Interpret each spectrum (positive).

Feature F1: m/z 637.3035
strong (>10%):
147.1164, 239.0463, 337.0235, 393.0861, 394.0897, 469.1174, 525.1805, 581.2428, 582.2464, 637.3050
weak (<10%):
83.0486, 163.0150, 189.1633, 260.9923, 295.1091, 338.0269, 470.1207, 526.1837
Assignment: Best ion formula, uncertain: C33H51O8P2+. Observed at 15.8 min.
Peaks:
  83.0486 C5H7O+
  147.1164 C11H15+
  163.0150 C5H8O4P+
  239.0463 C11H12O4P+
  260.9923 C5H11O8P2+
  295.1091 C15H20O4P+
  393.0861 C15H23O8P2+
  469.1174 C21H27O8P2+
  525.1805 C25H35O8P2+
  581.2428 C29H43O8P2+
  637.3050 precursor
Ranked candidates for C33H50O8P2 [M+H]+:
  CC(C)(C)c1ccc(OP2(=O)OCC3(CO2)COP(=O)(Oc2ccc(C(C)(C)C)cc2C(C)(C)C)OC3)c(C(C)(C)C)c1: 47%
  other: 53%

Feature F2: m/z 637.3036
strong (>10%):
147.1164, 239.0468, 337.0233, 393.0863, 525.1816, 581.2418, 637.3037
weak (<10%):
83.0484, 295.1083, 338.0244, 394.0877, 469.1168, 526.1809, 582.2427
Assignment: Best ion formula, uncertain: C33H51O8P2+. Observed at 16.0 min.
Peaks:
  83.0484 C5H7O+
  147.1164 C11H15+
  239.0468 C11H12O4P+
  295.1083 C15H20O4P+
  393.0863 C15H23O8P2+
  469.1168 C21H27O8P2+
  525.1816 C25H35O8P2+
  581.2418 C29H43O8P2+
  637.3037 precursor
Ranked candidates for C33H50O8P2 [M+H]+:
  CC(C)(C)c1ccc(OP2(=O)OCC3(CO2)COP(=O)(Oc2ccc(C(C)(C)C)cc2C(C)(C)C)OC3)c(C(C)(C)C)c1: 47%
  other: 53%

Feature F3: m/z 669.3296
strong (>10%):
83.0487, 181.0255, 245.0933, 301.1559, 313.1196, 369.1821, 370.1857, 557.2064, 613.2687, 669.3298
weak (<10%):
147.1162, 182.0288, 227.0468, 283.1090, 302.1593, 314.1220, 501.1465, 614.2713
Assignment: Best ion formula, uncertain: C34H55O9P2+. Observed at 15.9 min.
Peaks:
  83.0487 C5H7O+
  147.1162 C11H15+
  181.0255 C5H10O5P+
  227.0468 C10H12O4P+
  245.0933 C11H18O4P+
  283.1090 C14H20O4P+
  301.1559 C15H26O4P+
  369.1821 C19H30O5P+
  557.2064 C26H39O9P2+
  613.2687 C30H47O9P2+
  669.3298 precursor

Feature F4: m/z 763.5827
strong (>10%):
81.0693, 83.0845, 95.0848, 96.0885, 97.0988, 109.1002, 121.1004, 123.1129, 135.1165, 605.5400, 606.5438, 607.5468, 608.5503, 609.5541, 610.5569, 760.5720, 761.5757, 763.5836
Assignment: Low-mass fragments fit 135.1165 C10H15+, 121.1004 C9H13+, 109.1002 C8H13+, 95.0848 C7H11+, 83.0845 C6H11+, 81.0693 C6H9+. Observed at 17.2 min.

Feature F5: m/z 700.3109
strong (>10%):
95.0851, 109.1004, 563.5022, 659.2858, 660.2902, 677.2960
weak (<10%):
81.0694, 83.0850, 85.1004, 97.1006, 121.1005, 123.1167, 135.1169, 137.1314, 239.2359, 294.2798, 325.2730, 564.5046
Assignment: Low-mass fragments fit 135.1169 C10H15+, 123.1167 C9H15+, 109.1004 C8H13+, 97.1006 C7H13+, 95.0851 C7H11+, 85.1004 C6H13+, 83.0850 C6H11+, 81.0694 C6H9+. Observed at 16.8 min.

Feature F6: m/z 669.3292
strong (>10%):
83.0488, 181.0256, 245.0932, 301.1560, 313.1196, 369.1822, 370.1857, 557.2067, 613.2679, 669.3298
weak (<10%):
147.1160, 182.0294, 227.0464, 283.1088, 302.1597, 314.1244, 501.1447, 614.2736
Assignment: Best ion formula, uncertain: C34H55O9P2+. Observed at 16.0 min.
Peaks:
  83.0488 C5H7O+
  147.1160 C11H15+
  181.0256 C5H10O5P+
  227.0464 C10H12O4P+
  245.0932 C11H18O4P+
  283.1088 C14H20O4P+
  369.1822 C19H30O5P+
  501.1447 C22H31O9P2+
  557.2067 C26H39O9P2+
  613.2679 C30H47O9P2+
  669.3298 precursor

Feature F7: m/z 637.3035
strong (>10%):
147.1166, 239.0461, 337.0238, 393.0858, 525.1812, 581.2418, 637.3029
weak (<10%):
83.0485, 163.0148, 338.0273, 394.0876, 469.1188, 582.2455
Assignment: Best ion formula, uncertain: C33H51O8P2+. Observed at 16.0 min.
Peaks:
  83.0485 C5H7O+
  147.1166 C11H15+
  163.0148 C5H8O4P+
  239.0461 C11H12O4P+
  393.0858 C15H23O8P2+
  469.1188 C21H27O8P2+
  525.1812 C25H35O8P2+
  581.2418 C29H43O8P2+
  637.3029 precursor
Ranked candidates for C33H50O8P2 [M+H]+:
  CC(C)(C)c1ccc(OP2(=O)OCC3(CO2)COP(=O)(Oc2ccc(C(C)(C)C)cc2C(C)(C)C)OC3)c(C(C)(C)C)c1: 47%
  other: 53%

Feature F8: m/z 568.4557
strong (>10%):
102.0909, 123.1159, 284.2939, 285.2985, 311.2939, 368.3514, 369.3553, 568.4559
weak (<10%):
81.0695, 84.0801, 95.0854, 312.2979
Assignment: C33H62NO6+; most likely C33H61NO6 as [M+H]+. No structure assigned. Likely class: Fatty Acyls. A better scan would help confirm this. Observed at 16.1 min.
Peaks:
  81.0695 C6H9+
  84.0801 C5H10N+
  102.0909 C5H12NO+
  123.1159 C9H15+
  284.2939 C18H38NO+
  311.2939 C20H39O2+
  368.3514 C23H46NO2+
  568.4559 precursor
Ranked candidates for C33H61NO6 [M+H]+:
  CCCCCCCCCCCCCCCCCC(=O)OCCN1C(C)(C)CC(OC(=O)CCC(=O)O)CC1(C)C (in silico): 18%
  other: 82%

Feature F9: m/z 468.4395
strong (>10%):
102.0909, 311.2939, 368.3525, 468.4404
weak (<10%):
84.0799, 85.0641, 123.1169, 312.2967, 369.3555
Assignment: [M+H]+ of C29H57NO3; a weak lead is CCCCCCCCCCCCCCCCCC(=O)OCCN1C(C)(C)CC(O)CC1(C)C or something close to it. Observed at 15.8 min.
Peaks:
  84.0799 C5H10N+
  85.0641 C5H9O+
  102.0909 C5H12NO+
  123.1169 C9H15+
  311.2939 C20H39O2+
  368.3525 C23H46NO2+
  468.4404 precursor
Ranked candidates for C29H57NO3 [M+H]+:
  CCCCCCCCCCCCCCCCCC(=O)OCCN1C(C)(C)CC(O)CC1(C)C: 60%
  other: 40%

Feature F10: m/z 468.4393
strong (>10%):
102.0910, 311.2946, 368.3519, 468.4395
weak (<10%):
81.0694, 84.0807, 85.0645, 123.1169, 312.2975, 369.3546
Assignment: [M+H]+ of C29H57NO3; a weak lead is CCCCCCCCCCCCCCCCCC(=O)OCCN1C(C)(C)CC(O)CC1(C)C or something close to it. Observed at 15.8 min.
Peaks:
  81.0694 C6H9+
  84.0807 C5H10N+
  85.0645 C5H9O+
  102.0910 C5H12NO+
  123.1169 C9H15+
  311.2946 C20H39O2+
  368.3519 C23H46NO2+
  468.4395 precursor
Ranked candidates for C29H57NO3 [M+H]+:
  CCCCCCCCCCCCCCCCCC(=O)OCCN1C(C)(C)CC(O)CC1(C)C: 59%
  other: 41%

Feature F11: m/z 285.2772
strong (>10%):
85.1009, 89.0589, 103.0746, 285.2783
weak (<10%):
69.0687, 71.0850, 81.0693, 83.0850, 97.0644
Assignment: [M+H]+ of C18H36O2; a weak lead is stearic acid, CCCCCCCCCCCCCCCCCC(=O)O or something close to it. Likely class: Fatty Acyls. Observed at 17.1 min.
Peaks:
  69.0687 C5H9+
  71.0850 C5H11+
  81.0693 C6H9+
  83.0850 C6H11+
  85.1009 C6H13+
  97.0644 C6H9O+
  103.0746 C5H11O2+
  285.2783 precursor
Ranked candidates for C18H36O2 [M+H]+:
  stearic acid, CCCCCCCCCCCCCCCCCC(=O)O: 54%
  7,15-dimethylhexadecanoic acid, CC(C)CCCCCCCC(C)CCCCCC(=O)O: 3%
  10,15-dimethylhexadecanoic acid, CC(C)CCCCC(C)CCCCCCCCC(=O)O: 3%
  other: 40%

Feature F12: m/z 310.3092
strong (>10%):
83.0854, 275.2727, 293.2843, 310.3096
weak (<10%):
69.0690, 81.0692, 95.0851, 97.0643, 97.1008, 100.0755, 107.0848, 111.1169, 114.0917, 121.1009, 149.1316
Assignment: C20H40NO+; most likely C20H39NO as [M+H]+. No structure assigned. Observed at 16.3 min.
Peaks:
  69.0690 C5H9+
  81.0692 C6H9+
  83.0854 C6H11+
  95.0851 C7H11+
  97.0643 C6H9O+
  97.1008 C7H13+
  100.0755 C5H10NO+
  107.0848 C8H11+
  111.1169 C8H15+
  114.0917 C6H12NO+
  121.1009 C9H13+
  149.1316 C11H17+
  275.2727 C20H35+
  293.2843 C20H37O+
  310.3096 precursor

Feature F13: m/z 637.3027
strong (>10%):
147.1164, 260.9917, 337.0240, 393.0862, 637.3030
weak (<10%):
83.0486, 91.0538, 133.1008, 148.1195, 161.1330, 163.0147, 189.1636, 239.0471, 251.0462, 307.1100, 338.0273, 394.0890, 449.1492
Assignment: Low-mass fragments fit 161.1330 C12H17+, 147.1164 C11H15+, 133.1008 C10H13+, 91.0538 C7H7+. Observed at 16.7 min.

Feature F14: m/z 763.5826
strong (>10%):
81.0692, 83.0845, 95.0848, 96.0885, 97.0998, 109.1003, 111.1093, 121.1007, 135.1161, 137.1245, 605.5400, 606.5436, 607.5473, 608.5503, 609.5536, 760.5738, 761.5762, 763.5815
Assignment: Low-mass fragments fit 135.1161 C10H15+, 121.1007 C9H13+, 109.1003 C8H13+, 95.0848 C7H11+, 83.0845 C6H11+, 81.0692 C6H9+. Observed at 17.1 min.

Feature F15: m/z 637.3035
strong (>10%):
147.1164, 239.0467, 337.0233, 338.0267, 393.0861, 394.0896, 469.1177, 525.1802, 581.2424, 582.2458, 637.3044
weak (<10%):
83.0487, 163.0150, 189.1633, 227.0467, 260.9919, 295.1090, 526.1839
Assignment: Best ion formula, uncertain: C33H51O8P2+. Observed at 15.8 min.
Peaks:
  83.0487 C5H7O+
  147.1164 C11H15+
  163.0150 C5H8O4P+
  239.0467 C11H12O4P+
  295.1090 C15H20O4P+
  393.0861 C15H23O8P2+
  469.1177 C21H27O8P2+
  525.1802 C25H35O8P2+
  581.2424 C29H43O8P2+
  637.3044 precursor
Ranked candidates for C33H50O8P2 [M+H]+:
  CC(C)(C)c1ccc(OP2(=O)OCC3(CO2)COP(=O)(Oc2ccc(C(C)(C)C)cc2C(C)(C)C)OC3)c(C(C)(C)C)c1: 47%
  other: 53%

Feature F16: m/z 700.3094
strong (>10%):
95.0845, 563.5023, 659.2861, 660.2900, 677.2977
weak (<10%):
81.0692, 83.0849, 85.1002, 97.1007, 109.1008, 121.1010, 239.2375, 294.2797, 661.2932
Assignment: Low-mass fragments fit 109.1008 C8H13+, 97.1007 C7H13+, 95.0845 C7H11+, 85.1002 C6H13+, 83.0849 C6H11+. Observed at 16.7 min.

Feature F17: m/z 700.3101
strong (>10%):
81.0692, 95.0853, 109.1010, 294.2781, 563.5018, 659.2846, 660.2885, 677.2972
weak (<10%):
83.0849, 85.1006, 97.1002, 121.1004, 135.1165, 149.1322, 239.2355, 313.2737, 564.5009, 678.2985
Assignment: Low-mass fragments fit 149.1322 C11H17+, 135.1165 C10H15+, 121.1004 C9H13+, 109.1010 C8H13+, 97.1002 C7H13+, 95.0853 C7H11+, 85.1006 C6H13+, 83.0849 C6H11+, 81.0692 C6H9+. Observed at 16.8 min.

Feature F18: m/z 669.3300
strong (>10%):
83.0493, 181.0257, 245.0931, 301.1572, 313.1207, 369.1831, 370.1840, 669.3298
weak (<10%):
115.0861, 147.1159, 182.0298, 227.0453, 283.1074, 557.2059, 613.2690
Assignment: Best ion formula, uncertain: C34H55O9P2+. Observed at 16.2 min.
Peaks:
  83.0493 C5H7O+
  147.1159 C11H15+
  181.0257 C5H10O5P+
  227.0453 C10H12O4P+
  245.0931 C11H18O4P+
  283.1074 C14H20O4P+
  369.1831 C19H30O5P+
  557.2059 C26H39O9P2+
  613.2690 C30H47O9P2+
  669.3298 precursor

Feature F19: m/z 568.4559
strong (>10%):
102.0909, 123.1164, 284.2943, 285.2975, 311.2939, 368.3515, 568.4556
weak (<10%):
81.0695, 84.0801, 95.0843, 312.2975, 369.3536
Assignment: C33H62NO6+; most likely C33H61NO6 as [M+H]+. No structure assigned. Likely class: Fatty Acyls. A better scan would help confirm this. Observed at 16.2 min.
Peaks:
  81.0695 C6H9+
  84.0801 C5H10N+
  102.0909 C5H12NO+
  123.1164 C9H15+
  284.2943 C18H38NO+
  311.2939 C20H39O2+
  368.3515 C23H46NO2+
  568.4556 precursor
Ranked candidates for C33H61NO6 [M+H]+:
  CCCCCCCCCCCCCCCCCC(=O)OCCN1C(C)(C)CC(OC(=O)CCC(=O)O)CC1(C)C (in silico): 18%
  other: 82%

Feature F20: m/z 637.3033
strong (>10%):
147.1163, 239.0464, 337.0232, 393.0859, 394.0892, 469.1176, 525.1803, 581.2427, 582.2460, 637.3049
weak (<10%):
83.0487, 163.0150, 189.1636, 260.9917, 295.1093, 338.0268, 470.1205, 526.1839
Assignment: Best ion formula, uncertain: C33H51O8P2+. Observed at 15.8 min.
Peaks:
  83.0487 C5H7O+
  147.1163 C11H15+
  163.0150 C5H8O4P+
  239.0464 C11H12O4P+
  393.0859 C15H23O8P2+
  469.1176 C21H27O8P2+
  525.1803 C25H35O8P2+
  581.2427 C29H43O8P2+
  637.3049 precursor
Ranked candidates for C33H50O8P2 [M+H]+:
  CC(C)(C)c1ccc(OP2(=O)OCC3(CO2)COP(=O)(Oc2ccc(C(C)(C)C)cc2C(C)(C)C)OC3)c(C(C)(C)C)c1: 47%
  other: 53%

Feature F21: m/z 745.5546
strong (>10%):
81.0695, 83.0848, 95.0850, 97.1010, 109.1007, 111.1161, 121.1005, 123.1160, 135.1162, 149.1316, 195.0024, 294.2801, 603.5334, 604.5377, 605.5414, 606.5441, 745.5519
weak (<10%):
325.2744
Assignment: Likely the lipid PE 36:2 (C41H78NO8P, [M+H]+). The selected precursor is its M+1 isotope peak. Observed at 16.5 min.

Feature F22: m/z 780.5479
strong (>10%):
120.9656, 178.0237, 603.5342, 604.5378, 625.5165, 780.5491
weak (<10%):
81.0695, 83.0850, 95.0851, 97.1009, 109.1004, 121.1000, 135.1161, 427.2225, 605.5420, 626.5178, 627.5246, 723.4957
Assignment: The ion is C42H80NNaO8P+. Observed at 17.1 min.
Peaks:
  81.0695 C6H9+
  83.0850 C6H11+
  95.0851 C7H11+
  97.1009 C7H13+
  109.1004 C8H13+
  121.1000 C9H13+
  135.1161 C10H15+
  178.0237 C3H10NNaO4P+
  780.5491 precursor

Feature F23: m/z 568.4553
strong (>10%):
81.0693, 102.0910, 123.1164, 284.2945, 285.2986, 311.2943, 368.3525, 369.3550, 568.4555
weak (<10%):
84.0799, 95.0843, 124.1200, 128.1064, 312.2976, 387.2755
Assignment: C33H62NO6+; most likely C33H61NO6 as [M+H]+. No structure assigned. Likely class: Fatty Acyls. A better scan would help confirm this. Observed at 16.1 min.
Peaks:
  81.0693 C6H9+
  102.0910 C5H12NO+
  123.1164 C9H15+
  284.2945 C18H38NO+
  311.2943 C20H39O2+
  368.3525 C23H46NO2+
  568.4555 precursor
Ranked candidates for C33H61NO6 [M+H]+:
  CCCCCCCCCCCCCCCCCC(=O)OCCN1C(C)(C)CC(OC(=O)CCC(=O)O)CC1(C)C (in silico): 18%
  other: 82%

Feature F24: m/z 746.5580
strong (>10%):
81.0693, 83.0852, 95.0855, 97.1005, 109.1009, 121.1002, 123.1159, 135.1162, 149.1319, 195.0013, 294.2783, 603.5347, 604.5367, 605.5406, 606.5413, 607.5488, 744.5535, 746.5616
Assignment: Likely the lipid PE 36:2 (C41H78NO8P, [M+H]+). The selected precursor is its M+2 isotope peak. Observed at 16.4 min.

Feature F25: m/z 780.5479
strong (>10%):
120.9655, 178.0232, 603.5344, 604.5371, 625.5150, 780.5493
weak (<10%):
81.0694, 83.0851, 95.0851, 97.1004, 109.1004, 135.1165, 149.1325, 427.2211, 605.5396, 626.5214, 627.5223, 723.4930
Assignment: The ion is C42H80NNaO8P+. Likely class: Glycerophospholipids. Observed at 17.1 min.
Peaks:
  81.0694 C6H9+
  83.0851 C6H11+
  95.0851 C7H11+
  97.1004 C7H13+
  109.1004 C8H13+
  135.1165 C10H15+
  149.1325 C11H17+
  178.0232 C3H10NNaO4P+
  626.5214 C35H74NNaO4P+
  723.4930 C39H73NaO8P+
  780.5493 precursor

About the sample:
Source: Burkholderia cenocepacia
MS platform: impact II
Preparation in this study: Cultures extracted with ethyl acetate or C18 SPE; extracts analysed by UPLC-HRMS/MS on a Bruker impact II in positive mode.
Extract: ethyl acetate
Medium: M9 minimal medium
Strain: K56-2
Genotype: hmgA mutant (pyomelanin-producing)
Method: positive mode, impact II
Dataset: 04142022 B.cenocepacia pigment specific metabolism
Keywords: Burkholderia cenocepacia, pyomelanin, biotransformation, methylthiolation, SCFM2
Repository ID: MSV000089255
